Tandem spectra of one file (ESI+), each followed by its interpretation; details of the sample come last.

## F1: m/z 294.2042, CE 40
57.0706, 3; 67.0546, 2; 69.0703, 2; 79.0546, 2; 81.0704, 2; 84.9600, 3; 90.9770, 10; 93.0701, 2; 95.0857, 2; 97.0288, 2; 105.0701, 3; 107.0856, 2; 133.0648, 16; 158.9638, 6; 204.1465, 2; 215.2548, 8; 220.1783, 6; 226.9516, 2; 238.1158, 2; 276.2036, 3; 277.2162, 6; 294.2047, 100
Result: Best ion formula, uncertain: C15H29NNaO3+. This ion alone may not settle the call. tR 6.8 min.

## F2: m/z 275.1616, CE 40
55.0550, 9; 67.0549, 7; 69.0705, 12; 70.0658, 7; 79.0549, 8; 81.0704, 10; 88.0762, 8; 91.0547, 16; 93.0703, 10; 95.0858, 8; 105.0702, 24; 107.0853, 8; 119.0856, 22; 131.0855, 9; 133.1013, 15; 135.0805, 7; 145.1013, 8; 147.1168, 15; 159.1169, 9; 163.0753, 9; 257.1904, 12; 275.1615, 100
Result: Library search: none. Formula: undetermined. Low-mass fragments fit 147.1168 C11H15+, 133.1013 C10H13+, 119.0856 C9H11+, 107.0853 C8H11+, 105.0702 C8H9+, 95.0858 C7H11+, 93.0703 C7H9+, 91.0547 C7H7+, 88.0762 C4H10NO+, 81.0704 C6H9+, 79.0549 C6H7+, 70.0658 C4H8N+, 69.0705 C5H9+, 67.0549 C5H7+, 55.0550 C4H7+. Possible markers: 91.0547 (benzyl or tropylium), 70.0658 (proline immonium). The spectrum may be mixed. tR 6.8 min.

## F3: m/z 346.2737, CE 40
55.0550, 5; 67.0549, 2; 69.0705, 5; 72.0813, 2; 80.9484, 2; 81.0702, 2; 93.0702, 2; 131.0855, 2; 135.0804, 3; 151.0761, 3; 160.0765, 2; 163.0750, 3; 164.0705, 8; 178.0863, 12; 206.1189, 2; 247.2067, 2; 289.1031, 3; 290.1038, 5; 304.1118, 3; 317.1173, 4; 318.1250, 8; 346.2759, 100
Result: Best ion formula, uncertain: C22H36NO2+. tR 6.8 min.
Peak assignments: 55.0550: C4H7+; 67.0549: C5H7+; 69.0705: C5H9+; 72.0813: C4H10N+; 81.0702: C6H9+; 93.0702: C7H9+; 131.0855: C10H11+; 135.0804: C9H11O+; 151.0761: C9H11O2+ (C13H25N lost); 160.0765: C10H10NO+ (C12H26O lost); 163.0750: C10H11O2+ (C12H25N lost); 164.0705: C9H10NO2+ (C13H26 lost); 178.0863: C10H12NO2+ (C12H24 lost); 206.1189: C12H16NO2+ (C10H20 lost); 247.2067: C17H27O+ (C5H9NO lost); 346.2759: C22H36NO2+ precursor

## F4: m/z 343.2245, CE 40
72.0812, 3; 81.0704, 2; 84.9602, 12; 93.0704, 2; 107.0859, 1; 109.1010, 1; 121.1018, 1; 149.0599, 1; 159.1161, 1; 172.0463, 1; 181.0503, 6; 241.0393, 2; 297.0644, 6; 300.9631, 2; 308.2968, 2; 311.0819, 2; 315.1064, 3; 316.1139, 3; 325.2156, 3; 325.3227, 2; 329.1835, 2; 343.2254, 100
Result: Ion formula C20H32NaO3+; adduct and structure open. This ion alone may not settle the call. tR 6.8 min.

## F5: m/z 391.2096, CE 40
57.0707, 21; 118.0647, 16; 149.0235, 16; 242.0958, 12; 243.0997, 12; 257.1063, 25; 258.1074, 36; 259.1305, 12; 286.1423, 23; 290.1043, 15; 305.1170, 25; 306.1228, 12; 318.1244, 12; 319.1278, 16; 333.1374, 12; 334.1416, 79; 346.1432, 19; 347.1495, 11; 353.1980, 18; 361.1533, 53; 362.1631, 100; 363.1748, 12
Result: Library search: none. Formula: undetermined. Low-mass fragments fit 118.0647 C8H8N+, 57.0707 C4H9+. tR 6.8 min.

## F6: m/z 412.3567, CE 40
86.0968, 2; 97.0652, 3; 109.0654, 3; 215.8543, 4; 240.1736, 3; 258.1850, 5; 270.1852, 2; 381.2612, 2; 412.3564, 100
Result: Best ion formula, uncertain: C28H46NO+. This ion alone may not settle the call. The spectrum may be mixed. tR 6.9 min.
Peak assignments: 86.0968: C5H12N+; 97.0652: C6H9O+; 109.0654: C7H9O+; 258.1850: C17H24NO+ (C11H22 lost); 270.1852: C18H24NO+ (C10H22 lost); 412.3564: C28H46NO+ precursor

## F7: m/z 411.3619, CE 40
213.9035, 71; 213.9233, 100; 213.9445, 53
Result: Best ion formula, uncertain: C29H47O+. The spectrum may be mixed. tR 6.9 min.

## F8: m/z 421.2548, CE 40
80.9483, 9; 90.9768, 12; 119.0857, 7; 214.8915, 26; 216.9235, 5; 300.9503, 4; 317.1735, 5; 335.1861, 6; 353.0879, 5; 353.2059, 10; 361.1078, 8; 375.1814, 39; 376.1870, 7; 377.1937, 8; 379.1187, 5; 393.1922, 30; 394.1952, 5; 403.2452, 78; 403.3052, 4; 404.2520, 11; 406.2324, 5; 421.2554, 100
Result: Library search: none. Formula: undetermined. Precursor loses H2O to 403.2452. Low-mass fragments fit 119.0857 C9H11+. tR 6.9 min.

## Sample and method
Sample origin: Triticum aestivum
Mass spectrometer: Thermo Q Exactive HF-X Orbitrap
Run details: material: grain; method: positive polarity, C18; extract: 80% methanol; strain: Zhoumai 22; chromatography: Reversed phase; Thermo Hypersil GOLD C18 (100 x 2.1mm, 1.9um); cultivar: ZM22
Project: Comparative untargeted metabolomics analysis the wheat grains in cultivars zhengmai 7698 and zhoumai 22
